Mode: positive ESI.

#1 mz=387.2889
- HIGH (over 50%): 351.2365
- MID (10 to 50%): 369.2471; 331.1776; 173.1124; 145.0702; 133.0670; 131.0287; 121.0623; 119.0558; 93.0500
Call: The ion is C25H39O3+. This scan alone may not settle the call. Much of the strong signal is not assigned to this ion. tR 16.4 min.

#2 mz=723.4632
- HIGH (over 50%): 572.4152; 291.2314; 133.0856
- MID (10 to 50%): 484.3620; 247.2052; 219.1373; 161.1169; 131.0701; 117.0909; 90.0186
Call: Low-mass fragments fit 131.0701 C6H11O3+, 117.0909 C6H13O2+. Ranked ion formulas (unconfirmed): C35H67N2O13+ (100% of fragment height). tR 16.4 min.

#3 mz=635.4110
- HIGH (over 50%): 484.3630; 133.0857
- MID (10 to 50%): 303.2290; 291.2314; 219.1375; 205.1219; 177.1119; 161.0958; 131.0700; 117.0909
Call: Low-mass fragments fit 133.0857 C6H13O3+, 131.0700 C6H11O3+, 117.0909 C6H13O2+. Often a marker: 133.0857 (polyethylene glycol unit); isomers are possible. tR 17.1 min.

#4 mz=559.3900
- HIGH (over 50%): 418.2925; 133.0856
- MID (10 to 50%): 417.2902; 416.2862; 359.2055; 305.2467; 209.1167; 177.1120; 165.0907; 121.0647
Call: Low-mass fragments fit 121.0647 C8H9O+. tR 16.6 min.

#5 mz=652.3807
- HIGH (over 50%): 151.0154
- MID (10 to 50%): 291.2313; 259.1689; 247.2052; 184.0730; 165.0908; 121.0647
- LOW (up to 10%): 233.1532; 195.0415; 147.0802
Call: Ranked ion formulas (unconfirmed): C31H59NO11P+ (98% of fragment height); C36H55NNaO8+ (94% of fragment height). Under C31H59NO11P+: assigned ions: 291.2313 C19H31O2+, 259.1689 C17H23O2+, 247.2052 C17H27O+, 233.1532 C15H21O2+, 195.0415 C6H12O5P+, 184.0730 C5H15NO4P+, 165.0908 C10H13O2+, 151.0154 C4H8O4P+, 147.0802 C10H11O+, 121.0647 C8H9O+. tR 16.9 min.

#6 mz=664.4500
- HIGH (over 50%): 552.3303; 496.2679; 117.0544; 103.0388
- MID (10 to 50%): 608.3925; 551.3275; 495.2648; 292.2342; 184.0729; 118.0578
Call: Low-mass fragments fit 117.0544 C5H9O3+, 103.0388 C4H7O3+. Ranked ion formulas (unconfirmed): C34H67NO9P+ (71% of fragment height). tR 17.0 min.

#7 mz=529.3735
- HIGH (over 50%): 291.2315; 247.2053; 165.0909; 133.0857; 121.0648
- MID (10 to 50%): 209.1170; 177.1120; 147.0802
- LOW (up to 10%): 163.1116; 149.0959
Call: [M+H]+ of C29H52O8; a weak lead is CCCCCCCCCc1ccc(OCCOCCOCCOCCOCCOCCOCCO)cc1 or something close to it. tR 15.6 min.
Peak formulas, by exact mass: 121.0648 = C8H9O+ | 147.0802 = C10H11O+ | 149.0959 = C10H13O+ | 163.1116 = C11H15O+ | 165.0909 = C10H13O2+ | 209.1170 = C12H17O3+ | 247.2053 = C17H27O+ | 291.2315 = C19H31O2+
Chance of each structure for C29H52O8 [M+H]+: CCCCCCCCCc1ccc(OCCOCCOCCOCCOCCOCCOCCO)cc1 0.38 | CCCCCCC(C)(C)c1ccc(OCCOCCOCCOCCOCCOCCOCCO)cc1 0.07 | CCCCCCCCCc1ccccc1OCCOCCOCCOCCOCCOCCOCCO 0.05 | not listed 0.50

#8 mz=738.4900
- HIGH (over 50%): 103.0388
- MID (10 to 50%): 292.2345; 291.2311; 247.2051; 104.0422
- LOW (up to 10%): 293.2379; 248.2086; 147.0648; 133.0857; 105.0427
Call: Low-mass fragments fit 133.0857 C6H13O3+, 103.0388 C4H7O3+. tR 15.6 min.

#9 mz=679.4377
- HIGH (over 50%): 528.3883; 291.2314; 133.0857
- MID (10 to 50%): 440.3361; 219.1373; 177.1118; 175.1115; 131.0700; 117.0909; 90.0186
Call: Low-mass fragments fit 133.0857 C6H13O3+, 131.0700 C6H11O3+, 117.0909 C6H13O2+. Often a marker: 133.0857 (polyethylene glycol unit); isomers are possible. tR 16.8 min.

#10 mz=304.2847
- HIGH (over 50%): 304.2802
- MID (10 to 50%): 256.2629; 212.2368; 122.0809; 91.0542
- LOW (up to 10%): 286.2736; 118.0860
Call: Ranked ion formulas (unconfirmed): C17H38NO3+ (94% of fragment height). The first would be C17H37NO3 as [M+H]+. Under C17H38NO3+: peaks explained: 286.2736 C17H36NO2+, 256.2629 C16H34NO+, 212.2368 C14H30N+, 122.0809 C4H12NO3+, 118.0860 C5H12NO2+, 91.0542 C7H7+. tR 17.0 min.

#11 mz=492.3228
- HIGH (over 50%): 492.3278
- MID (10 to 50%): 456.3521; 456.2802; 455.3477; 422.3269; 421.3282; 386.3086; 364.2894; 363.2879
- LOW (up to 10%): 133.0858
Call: Low-mass fragments fit 133.0858 C6H13O3+. Often a marker: 133.0858 (polyethylene glycol unit); isomers are possible. tR 15.5 min.

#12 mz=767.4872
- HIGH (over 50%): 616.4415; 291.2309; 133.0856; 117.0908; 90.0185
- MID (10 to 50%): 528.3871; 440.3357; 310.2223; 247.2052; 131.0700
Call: Low-mass fragments fit 131.0700 C6H11O3+, 117.0908 C6H13O2+. tR 16.2 min.

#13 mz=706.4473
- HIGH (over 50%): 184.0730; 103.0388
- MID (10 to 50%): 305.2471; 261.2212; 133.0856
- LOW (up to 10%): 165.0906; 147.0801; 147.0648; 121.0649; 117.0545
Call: Low-mass fragments fit 121.0649 C8H9O+, 117.0545 C5H9O3+, 103.0388 C4H7O3+. Ranked ion formulas (unconfirmed): C32H69NO13P+ (100% of fragment height). tR 17.2 min.

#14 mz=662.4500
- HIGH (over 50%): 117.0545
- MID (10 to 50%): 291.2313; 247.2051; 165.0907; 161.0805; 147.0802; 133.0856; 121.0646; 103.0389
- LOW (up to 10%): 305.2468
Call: [M+NH4]+ of C34H60O11; a weak lead is CCCCCCCCCc1ccc(OCCOCCOCCOCCOCCOCCOCCOCCOCC(=O)OC)cc1 or something close to it. tR 16.8 min.
Peak formulas, by exact mass: 103.0389 = C4H7O3+ | 117.0545 = C5H9O3+ | 121.0646 = C8H9O+ | 133.0856 = C6H13O3+ | 147.0802 = C10H11O+ | 161.0805 = C7H13O4+ | 165.0907 = C10H13O2+ | 247.2051 = C17H27O+ | 291.2313 = C19H31O2+ | 305.2468 = C20H33O2+
Chance of each structure for C34H60O11 [M+NH4]+: CCCCCCCCCc1ccc(OCCOCCOCCOCCOCCOCCOCCOCCOCC(=O)OC)cc1 0.41 | CCCCCCCCCc1ccc(OCCOCCOCCOCCOCCOCCOCCOCCOCCC(=O)O)cc1 0.17 | not listed 0.42

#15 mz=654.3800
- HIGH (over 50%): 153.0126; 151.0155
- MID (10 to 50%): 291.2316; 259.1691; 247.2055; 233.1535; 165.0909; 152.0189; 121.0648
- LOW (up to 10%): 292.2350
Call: Low-mass fragments fit 121.0648 C8H9O+. tR 17.0 min.

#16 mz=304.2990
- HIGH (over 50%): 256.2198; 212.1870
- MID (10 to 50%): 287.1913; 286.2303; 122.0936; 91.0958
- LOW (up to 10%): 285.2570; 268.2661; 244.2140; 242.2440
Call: Best ion formula, uncertain: C21H38N+. Much of the strong signal is not assigned to this ion. tR 15.9 min.

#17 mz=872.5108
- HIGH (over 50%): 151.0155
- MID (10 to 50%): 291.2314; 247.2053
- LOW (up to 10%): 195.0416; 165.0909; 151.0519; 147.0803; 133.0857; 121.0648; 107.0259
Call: Best ion formula, uncertain: C48H74NO13+. This scan alone may not settle the call. Much of the strong signal is not assigned to this ion. tR 15.7 min.

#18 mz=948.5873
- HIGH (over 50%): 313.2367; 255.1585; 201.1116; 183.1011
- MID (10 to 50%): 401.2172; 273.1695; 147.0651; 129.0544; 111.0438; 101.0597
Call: Low-mass fragments fit 129.0544 C6H9O3+, 101.0597 C5H9O2+. tR 17.0 min.

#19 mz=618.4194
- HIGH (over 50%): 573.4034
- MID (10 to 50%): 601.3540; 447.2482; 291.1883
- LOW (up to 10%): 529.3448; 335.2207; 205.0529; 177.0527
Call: Best ion formula, uncertain: C32H60NO10+. This scan alone may not settle the call. tR 15.7 min.

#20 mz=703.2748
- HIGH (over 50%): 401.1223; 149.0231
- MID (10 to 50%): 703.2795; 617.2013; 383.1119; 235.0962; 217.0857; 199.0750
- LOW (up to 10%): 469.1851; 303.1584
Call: Ranked ion formulas (unconfirmed): C39H43O12+ (100% of fragment height). tR 16.8 min.

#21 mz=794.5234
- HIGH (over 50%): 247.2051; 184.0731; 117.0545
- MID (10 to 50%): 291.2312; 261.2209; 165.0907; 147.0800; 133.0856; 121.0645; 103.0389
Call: Low-mass fragments fit 117.0545 C5H9O3+, 103.0389 C4H7O3+. tR 16.0 min.

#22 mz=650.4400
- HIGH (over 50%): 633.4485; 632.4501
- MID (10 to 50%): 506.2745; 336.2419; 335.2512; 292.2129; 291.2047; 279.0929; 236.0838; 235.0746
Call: Best ion formula, uncertain: C40H60NO6+. This scan alone may not settle the call. Much of the strong signal is not assigned to this ion. tR 16.1 min.

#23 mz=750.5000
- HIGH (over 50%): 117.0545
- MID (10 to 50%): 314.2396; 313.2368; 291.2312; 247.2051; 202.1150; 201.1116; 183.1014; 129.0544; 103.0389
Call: Tentatively CCCCCCCCCc1ccc(OCCOCCOCCOCCOCCOCCOCCOCCOCCOCCOCC(=O)OC)cc1 (C38H68O13, [M+NH4]+). This scan alone may not settle the call. tR 16.2 min.
Peak formulas, by exact mass: 103.0389 = C4H7O3+ | 117.0545 = C5H9O3+ | 129.0544 = C6H9O3+ | 183.1014 = C10H15O3+ | 201.1116 = C10H17O4+ | 247.2051 = C17H27O+ | 291.2312 = C19H31O2+ | 313.2368 = C18H33O4+
Chance of each structure for C38H68O13 [M+NH4]+: CCCCCCCCCc1ccc(OCCOCCOCCOCCOCCOCCOCCOCCOCCOCCOCC(=O)OC)cc1 0.64 | CCCCCCCCCc1ccc(OCCOCCOCCOCCOCCOCCOCCOCCOCCOCCOCCC(=O)O)cc1 0.04 | not listed 0.32

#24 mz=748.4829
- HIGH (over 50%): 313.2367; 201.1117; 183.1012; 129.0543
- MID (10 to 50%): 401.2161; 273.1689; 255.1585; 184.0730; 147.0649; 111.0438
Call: Ion C38H70NO13+, likely [M+NH4]+ of C38H66O13; structure open. tR 16.2 min.
Peak formulas, by exact mass: 111.0438 = C6H7O2+ | 129.0543 = C6H9O3+ | 147.0649 = C6H11O4+ | 183.1012 = C10H15O3+ | 184.0730 = C9H12O4+• | 201.1117 = C10H17O4+ | 255.1585 = C14H23O4+ | 273.1689 = C14H25O5+ | 313.2367 = C18H33O4+ | 401.2161 = C20H33O8+

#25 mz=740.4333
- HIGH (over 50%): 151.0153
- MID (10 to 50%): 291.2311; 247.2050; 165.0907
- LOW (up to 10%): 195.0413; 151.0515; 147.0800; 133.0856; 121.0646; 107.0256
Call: Low-mass fragments fit 121.0646 C8H9O+. Ranked ion formulas (unconfirmed): C35H67NO13P+ (100% of fragment height). tR 16.5 min.

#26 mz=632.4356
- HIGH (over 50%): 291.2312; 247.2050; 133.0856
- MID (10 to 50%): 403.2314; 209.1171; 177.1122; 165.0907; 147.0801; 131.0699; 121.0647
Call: Ion C33H62NO10+, likely [M+NH4]+ of C33H58O10; structure open. tR 16.1 min.
Peak formulas, by exact mass: 121.0647 = C8H9O+ | 131.0699 = C6H11O3+ | 133.0856 = C6H13O3+ | 147.0801 = C10H11O+ | 165.0907 = C10H13O2+ | 177.1122 = C8H17O4+ | 209.1171 = C12H17O3+ | 247.2050 = C17H27O+ | 291.2312 = C19H31O2+ | 403.2314 = C20H35O8+
Chance of each structure for C33H58O10 [M+NH4]+: CCCCCCCCCc1ccc(OCCOCCOCCOCCOCCOCCOCCOCCC(=O)OC)cc1 0.48 | CCCCCCCCCc1ccc(OCCOCCOCCOCCOCCOCCOCCOCCOCC=O)cc1 0.07 | CCCCCCCCCc1ccc(OCCOCCOCCOCCOCCOCCOCCOCCOC(C)=O)cc1 0.04 | not listed 0.41

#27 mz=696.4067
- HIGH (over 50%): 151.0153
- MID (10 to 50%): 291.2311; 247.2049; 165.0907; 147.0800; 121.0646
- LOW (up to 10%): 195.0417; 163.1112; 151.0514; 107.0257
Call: Low-mass fragments fit 121.0646 C8H9O+. Ranked ion formulas (unconfirmed): C33H63NO12P+ (97% of fragment height). tR 16.6 min.

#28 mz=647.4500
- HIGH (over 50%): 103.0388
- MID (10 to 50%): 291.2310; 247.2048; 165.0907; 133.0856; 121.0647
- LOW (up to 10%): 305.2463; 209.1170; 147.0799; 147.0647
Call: Ranked ion formulas (unconfirmed): C38H63O8+ (94% of fragment height). The first would be C38H62O8 as [M+H]+. Under C38H63O8+: fragment formulas: 305.2463 C20H33O2+, 291.2310 C19H31O2+, 247.2048 C17H27O+, 209.1170 C12H17O3+, 165.0907 C10H13O2+, 147.0799 C10H11O+, 147.0647 C6H11O4+, 121.0647 C8H9O+, 103.0388 C4H7O3+. tR 16.0 min.

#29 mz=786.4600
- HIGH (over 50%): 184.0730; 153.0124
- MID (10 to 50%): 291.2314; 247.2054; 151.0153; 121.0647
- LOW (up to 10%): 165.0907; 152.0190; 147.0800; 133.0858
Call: Low-mass fragments fit 133.0858 C6H13O3+, 121.0647 C8H9O+. tR 16.2 min.

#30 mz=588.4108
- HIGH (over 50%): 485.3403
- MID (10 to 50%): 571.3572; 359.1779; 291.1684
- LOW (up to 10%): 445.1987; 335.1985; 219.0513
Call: Best ion formula, uncertain: C31H58NO9+. This scan alone may not settle the call. Much of the strong signal is not assigned to this ion. tR 16.3 min.

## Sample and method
Organism: Homo sapiens
Instrument: LTQ Orbitrap Velos
Study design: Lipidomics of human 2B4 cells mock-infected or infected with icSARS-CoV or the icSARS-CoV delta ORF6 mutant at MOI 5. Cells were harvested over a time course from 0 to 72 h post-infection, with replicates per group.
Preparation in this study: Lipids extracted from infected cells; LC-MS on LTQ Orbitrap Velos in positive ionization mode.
Run details: treatment: icSARS-CoV delta ORF6 mutant infection; time: 48 h post-infection; strain: 2B4; method: lipidomics, positive ionization, LTQ Orbitrap Velos; dose: MOI 5; material: cells
Title: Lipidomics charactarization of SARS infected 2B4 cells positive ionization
Tags: proteomics
Accession: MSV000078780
